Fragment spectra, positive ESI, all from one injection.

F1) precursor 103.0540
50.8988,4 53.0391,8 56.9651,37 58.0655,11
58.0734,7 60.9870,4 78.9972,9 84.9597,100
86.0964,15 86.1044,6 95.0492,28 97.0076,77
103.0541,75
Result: By mass alone: 53.0391 C4H5+. No confident formula. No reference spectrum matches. Eluted at 71 s.

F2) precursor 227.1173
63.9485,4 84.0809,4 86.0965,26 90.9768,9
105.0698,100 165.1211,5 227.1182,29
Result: By mass alone: 105.0698 C8H9+, 86.0965 C5H12N+. Often a marker: 86.0965 (leucine or isoleucine immonium); isomers are possible. Ranked ion formulas (unconfirmed): C14H15N2O+, score 0.40. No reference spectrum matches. Eluted at 71 s.

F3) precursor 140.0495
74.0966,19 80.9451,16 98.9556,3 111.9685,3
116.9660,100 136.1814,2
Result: Tentative composition C10H6N+. This ion alone may not settle the call. Much of the strong signal is not assigned to this ion. Eluted at 72 s.

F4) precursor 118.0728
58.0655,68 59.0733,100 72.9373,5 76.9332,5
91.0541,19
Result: By mass alone: 58.0655 C3H8N+. No confident formula. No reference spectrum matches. Eluted at 73 s.

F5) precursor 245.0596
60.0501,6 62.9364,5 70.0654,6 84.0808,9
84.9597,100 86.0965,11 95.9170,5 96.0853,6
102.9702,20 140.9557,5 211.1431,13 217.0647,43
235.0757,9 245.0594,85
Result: Precursor loses CO to 217.0647. By mass alone: 86.0965 C5H12N+, 84.0808 C5H10N+, 70.0654 C4H8N+. No confident formula. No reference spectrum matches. Eluted at 73 s.

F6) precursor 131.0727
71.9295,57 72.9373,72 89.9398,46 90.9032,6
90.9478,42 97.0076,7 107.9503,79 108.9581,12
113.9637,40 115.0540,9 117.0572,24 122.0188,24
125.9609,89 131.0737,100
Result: By mass alone: 115.0540 C9H7+. No confident formula. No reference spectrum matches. Eluted at 75 s.

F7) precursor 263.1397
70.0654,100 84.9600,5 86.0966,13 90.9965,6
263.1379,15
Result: [M+H]+ of C14H18N2O3; a weak lead is Prolylyphenylalanine, O=C(O)C(Cc1ccccc1)NC(=O)C1CCCN1 or something close to it. A better scan would help confirm this. Estimated probability 0.53. Eluted at 78 s.
Annotated peaks: m/z 70.0654 C4H8N+ loss of C10H11NO3; m/z 86.0966 C5H12N+ loss of C9H7NO3; m/z 263.1379 C14H19N2O3+ (precursor)
Chance of each structure for C14H18N2O3 [M+H]+: Prolylyphenylalanine, O=C(O)C(Cc1ccccc1)NC(=O)C1CCCN1 53%; something else 47%

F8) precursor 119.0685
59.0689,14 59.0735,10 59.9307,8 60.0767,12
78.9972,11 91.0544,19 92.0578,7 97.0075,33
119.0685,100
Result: The ion is C8H8N+. What was isolated is the M+1 isotope of that ion. Eluted at 82 s.

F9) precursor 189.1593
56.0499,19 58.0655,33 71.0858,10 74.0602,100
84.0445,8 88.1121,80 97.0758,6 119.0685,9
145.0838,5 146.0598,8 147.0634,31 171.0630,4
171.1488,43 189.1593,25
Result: Tentative composition C9H21N2O2+. Estimated probability 0.76. Eluted at 83 s.
Annotated peaks: m/z 56.0499 C3H6N+ loss of C6H15NO2; m/z 58.0655 C3H8N+ loss of C6H13NO2; m/z 71.0858 C5H11+ loss of C4H10N2O2; m/z 74.0602 C3H8NO+ loss of C6H13NO; m/z 84.0445 C4H6NO+ loss of C5H15NO; m/z 88.1121 C5H14N+ loss of C4H7NO2; m/z 97.0758 C5H9N2+ loss of C4H12O2; m/z 171.1488 C9H19N2O+ loss of H2O; m/z 189.1593 C9H21N2O2+ (precursor)

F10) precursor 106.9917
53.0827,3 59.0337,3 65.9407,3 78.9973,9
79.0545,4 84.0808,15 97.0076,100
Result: Reads as aluminium adduct ion (AlCH4O4+). Estimated probability 0.80. Eluted at 84 s.

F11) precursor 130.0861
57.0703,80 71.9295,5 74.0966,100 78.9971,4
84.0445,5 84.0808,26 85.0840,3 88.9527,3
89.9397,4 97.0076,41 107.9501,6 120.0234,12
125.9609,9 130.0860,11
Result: Ion C6H12NO2+, likely [M+H]+ of C6H11NO2; structure open. Estimated probability 0.88. Eluted at 87 s.
Annotated peaks: m/z 57.0703 C4H9+ loss of C2H3NO2; m/z 74.0966 C4H12N+ loss of C2O2; m/z 84.0445 C4H6NO+ loss of C2H6O; m/z 84.0808 C5H10N+ loss of CH2O2; m/z 130.0860 C6H12NO2+ (precursor)

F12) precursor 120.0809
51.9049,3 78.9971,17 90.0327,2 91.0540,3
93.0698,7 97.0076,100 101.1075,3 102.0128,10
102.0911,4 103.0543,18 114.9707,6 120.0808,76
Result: The ion is C8H10N+. Eluted at 89 s.

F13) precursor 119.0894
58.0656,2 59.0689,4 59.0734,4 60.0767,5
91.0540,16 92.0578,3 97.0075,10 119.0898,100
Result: Precursor loses C2H4O2 to 59.0689. No confident formula. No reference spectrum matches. Eluted at 91 s.

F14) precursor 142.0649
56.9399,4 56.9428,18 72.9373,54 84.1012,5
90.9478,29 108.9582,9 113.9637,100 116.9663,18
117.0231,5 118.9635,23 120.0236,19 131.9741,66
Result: Reads as inorganic or metal-containing ion. Estimated probability 0.80. Eluted at 102 s.

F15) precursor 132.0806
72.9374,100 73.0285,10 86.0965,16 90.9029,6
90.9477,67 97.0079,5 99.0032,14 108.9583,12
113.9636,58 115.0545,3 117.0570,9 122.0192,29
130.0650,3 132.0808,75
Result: Tentative composition C9H10N+. Much of the strong signal is not assigned to this ion. Eluted at 102 s.

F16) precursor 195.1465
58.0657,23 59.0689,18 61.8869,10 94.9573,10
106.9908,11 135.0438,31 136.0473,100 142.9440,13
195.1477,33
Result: The ion is C9H20N2NaO+. This ion alone may not settle the call. Eluted at 105 s.

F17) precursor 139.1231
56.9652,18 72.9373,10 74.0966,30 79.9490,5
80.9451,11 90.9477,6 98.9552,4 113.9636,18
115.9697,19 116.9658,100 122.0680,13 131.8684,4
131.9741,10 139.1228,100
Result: Tentative composition C8H15N2+. This ion alone may not settle the call. Much of the strong signal is not assigned to this ion. Eluted at 106 s.

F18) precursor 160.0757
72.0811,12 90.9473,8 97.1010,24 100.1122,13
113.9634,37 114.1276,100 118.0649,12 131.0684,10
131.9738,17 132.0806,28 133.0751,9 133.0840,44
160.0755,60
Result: Tentative composition C10H10NO+. Much of the strong signal is not assigned to this ion. Eluted at 112 s.

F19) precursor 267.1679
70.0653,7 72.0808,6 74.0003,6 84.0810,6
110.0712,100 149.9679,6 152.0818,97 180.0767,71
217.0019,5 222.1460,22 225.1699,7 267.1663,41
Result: The ion is C12H24N2NaO3+. A better scan would help confirm this. Eluted at 120 s.

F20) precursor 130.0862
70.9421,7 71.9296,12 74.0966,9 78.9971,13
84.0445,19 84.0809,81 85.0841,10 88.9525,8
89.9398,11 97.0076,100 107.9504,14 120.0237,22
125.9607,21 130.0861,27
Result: Ion C6H12NO2+, likely [M+H]+ of C6H11NO2; structure open. Eluted at 120 s.

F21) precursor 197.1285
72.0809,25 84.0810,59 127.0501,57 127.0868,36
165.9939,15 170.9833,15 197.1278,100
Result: Ion C10H17N2O2+, likely [M+H]+ of C10H16N2O2; structure open. Estimated probability 0.84. Eluted at 122 s.
Annotated peaks: m/z 72.0809 C4H10N+ loss of C6H7NO2; m/z 84.0810 C5H10N+ loss of C5H7NO2; m/z 127.0501 C5H7N2O2+ loss of C5H10; m/z 127.0868 C6H11N2O+ loss of C4H6O; m/z 197.1278 C10H17N2O2+ (precursor)

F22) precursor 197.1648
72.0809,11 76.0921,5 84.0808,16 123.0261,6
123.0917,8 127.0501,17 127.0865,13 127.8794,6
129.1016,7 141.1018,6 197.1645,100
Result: Tentative composition C11H21N2O+. Estimated probability 0.76. Eluted at 122 s.
Annotated peaks: m/z 72.0809 C4H10N+ loss of C7H11NO; m/z 84.0808 C5H10N+ loss of C6H11NO; m/z 123.0917 C7H11N2+ loss of C4H10O; m/z 127.0865 C6H11N2O+ loss of C5H10; m/z 129.1016 C6H13N2O+ loss of C5H8; m/z 141.1018 C7H13N2O+ loss of C4H8; m/z 197.1645 C11H21N2O+ (precursor)
Chance of each structure for C11H22N2O2 [M+H-H2O]+: 2-amino-6-(cyclopentylamino)hexanoic acid, NC(CCCCNC1CCCC1)C(=O)O 11%; something else 89%

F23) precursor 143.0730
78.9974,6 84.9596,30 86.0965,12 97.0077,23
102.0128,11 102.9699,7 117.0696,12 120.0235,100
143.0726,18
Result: No confident formula. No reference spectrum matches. Eluted at 124 s.

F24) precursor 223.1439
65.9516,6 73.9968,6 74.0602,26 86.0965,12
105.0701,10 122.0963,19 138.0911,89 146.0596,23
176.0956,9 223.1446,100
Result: Tentative composition C12H19N2O2+. Estimated probability 0.87. Eluted at 125 s.
Annotated peaks: m/z 74.0602 C3H8NO+ loss of C9H11NO; m/z 86.0965 C5H12N+ loss of C7H7NO2; m/z 105.0701 C8H9+ loss of C4H10N2O2; m/z 122.0963 C8H12N+ loss of C4H7NO2; m/z 138.0911 C8H12NO+ loss of C4H7NO; m/z 146.0596 C9H8NO+ loss of C3H11NO; m/z 223.1446 C12H19N2O2+ (precursor)

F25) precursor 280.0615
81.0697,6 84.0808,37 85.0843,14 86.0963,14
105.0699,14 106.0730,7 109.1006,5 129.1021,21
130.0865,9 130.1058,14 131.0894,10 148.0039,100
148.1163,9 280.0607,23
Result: Ion C11H15NNaO4S+, likely [M+Na]+ of C11H15NO4S; structure open. Estimated probability 0.80. Eluted at 129 s.
Annotated peaks: m/z 81.0697 C6H9+ loss of C5H6NNaO4S; m/z 84.0808 C5H10N+ loss of C6H5NaO4S; m/z 86.0963 C5H12N+ loss of C6H3NaO4S; m/z 105.0699 C8H9+ loss of C3H6NNaO4S; m/z 109.1006 C8H13+ loss of C3H2NNaO4S; m/z 130.0865 C6H12NO2+ loss of C5H3NaO2S; m/z 148.0039 C2H7NNaO3S+ loss of C9H8O; m/z 280.0607 C11H15NNaO4S+ (precursor)
Chance of each structure for C11H15NO4S [M+Na]+: O=C(CCc1ccccc1)NCCS(=O)(=O)O (in silico) 8%; Cc1ccc(CC(=O)NCCS(=O)(=O)O)cc1 (in silico) 5%; something else 87%

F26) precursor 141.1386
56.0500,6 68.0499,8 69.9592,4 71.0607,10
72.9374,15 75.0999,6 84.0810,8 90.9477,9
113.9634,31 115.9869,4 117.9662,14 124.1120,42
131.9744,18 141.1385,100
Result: The ion is C8H17N2+. Eluted at 132 s.

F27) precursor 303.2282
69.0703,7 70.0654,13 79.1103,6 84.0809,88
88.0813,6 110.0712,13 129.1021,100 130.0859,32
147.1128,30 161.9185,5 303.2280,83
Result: Tentative composition C15H31N2O4+. Estimated probability 0.61. Eluted at 140 s.
Annotated peaks: m/z 69.0703 C5H9+; m/z 70.0654 C4H8N+; m/z 84.0809 C5H10N+; m/z 129.1021 C6H13N2O+ loss of C9H18O3; m/z 130.0859 C6H12NO2+ loss of C9H19NO2; m/z 147.1128 C6H15N2O2+ loss of C9H16O2; m/z 303.2280 C15H31N2O4+ (precursor)

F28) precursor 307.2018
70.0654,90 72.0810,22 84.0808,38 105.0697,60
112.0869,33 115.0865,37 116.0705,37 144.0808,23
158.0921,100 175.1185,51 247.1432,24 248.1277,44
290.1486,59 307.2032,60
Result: Tentative composition C17H27N2O3+. This ion alone may not settle the call. Estimated probability 0.65. Eluted at 141 s.
Annotated peaks: m/z 70.0654 C4H8N+; m/z 72.0810 C4H10N+; m/z 84.0808 C5H10N+; m/z 105.0697 C8H9+; m/z 115.0865 C5H11N2O+ loss of C12H16O2; m/z 116.0705 C5H10NO2+ loss of C12H17NO; m/z 144.0808 C10H10N+ loss of C7H17NO3; m/z 247.1432 C14H19N2O2+ loss of C3H8O; m/z 248.1277 C14H18NO3+ loss of C3H9N; m/z 307.2032 C17H27N2O3+ (precursor)

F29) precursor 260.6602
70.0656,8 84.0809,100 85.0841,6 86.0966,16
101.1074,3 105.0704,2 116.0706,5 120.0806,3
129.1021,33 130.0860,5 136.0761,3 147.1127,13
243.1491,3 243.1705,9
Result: No confident formula. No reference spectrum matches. Eluted at 142 s.

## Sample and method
Source given for the study: environmental samples
Acquired on: Q Exactive
Sample: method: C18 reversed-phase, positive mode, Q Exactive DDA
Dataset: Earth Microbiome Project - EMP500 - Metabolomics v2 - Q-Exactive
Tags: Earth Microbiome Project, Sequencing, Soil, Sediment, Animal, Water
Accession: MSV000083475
